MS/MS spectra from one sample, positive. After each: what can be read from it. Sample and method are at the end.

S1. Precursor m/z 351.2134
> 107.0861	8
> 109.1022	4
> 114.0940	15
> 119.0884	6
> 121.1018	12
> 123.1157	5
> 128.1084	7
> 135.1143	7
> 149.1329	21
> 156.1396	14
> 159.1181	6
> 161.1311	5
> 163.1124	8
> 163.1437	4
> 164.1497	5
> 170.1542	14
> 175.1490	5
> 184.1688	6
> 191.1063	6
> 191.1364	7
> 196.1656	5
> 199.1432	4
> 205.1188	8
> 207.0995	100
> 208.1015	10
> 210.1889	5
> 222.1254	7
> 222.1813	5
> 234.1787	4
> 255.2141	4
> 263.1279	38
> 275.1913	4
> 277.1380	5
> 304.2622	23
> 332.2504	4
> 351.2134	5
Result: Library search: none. No confident formula. Low-mass fragments fit 159.1181 C12H15+, 156.1396 C9H18NO+, 149.1329 C11H17+, 128.1084 C7H14NO+, 121.1018 C9H13+, 107.0861 C8H11+. RT = 5.2 min

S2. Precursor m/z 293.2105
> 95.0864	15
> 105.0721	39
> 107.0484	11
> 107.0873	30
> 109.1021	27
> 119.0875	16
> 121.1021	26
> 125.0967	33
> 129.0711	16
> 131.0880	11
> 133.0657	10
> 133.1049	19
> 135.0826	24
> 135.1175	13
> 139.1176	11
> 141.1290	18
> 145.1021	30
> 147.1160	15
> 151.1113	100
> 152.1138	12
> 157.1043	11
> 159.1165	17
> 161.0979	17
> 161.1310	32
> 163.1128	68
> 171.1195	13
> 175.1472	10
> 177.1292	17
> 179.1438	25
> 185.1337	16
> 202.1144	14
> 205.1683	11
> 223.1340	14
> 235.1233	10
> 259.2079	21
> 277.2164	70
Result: Ion formula probably C18H29O3+. RT = 5.1 min

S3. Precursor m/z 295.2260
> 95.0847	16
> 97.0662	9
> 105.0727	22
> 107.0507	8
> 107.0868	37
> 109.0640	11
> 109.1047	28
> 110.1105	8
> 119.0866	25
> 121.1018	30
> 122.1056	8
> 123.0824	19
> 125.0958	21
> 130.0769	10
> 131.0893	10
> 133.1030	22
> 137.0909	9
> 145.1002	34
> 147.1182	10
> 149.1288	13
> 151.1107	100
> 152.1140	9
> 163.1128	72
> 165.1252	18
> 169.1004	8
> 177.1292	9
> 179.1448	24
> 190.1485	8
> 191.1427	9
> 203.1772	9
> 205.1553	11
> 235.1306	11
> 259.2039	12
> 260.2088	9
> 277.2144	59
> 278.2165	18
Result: The ion is C18H31O3+. This scan alone may not settle the call. RT = 5.1 min

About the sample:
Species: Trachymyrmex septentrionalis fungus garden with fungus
Mass spectrometer: maXis
Material: fungus garden
Extract: dichloromethane-methanol 2:1
Method: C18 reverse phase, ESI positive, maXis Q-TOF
Strain: JKS1884
Title: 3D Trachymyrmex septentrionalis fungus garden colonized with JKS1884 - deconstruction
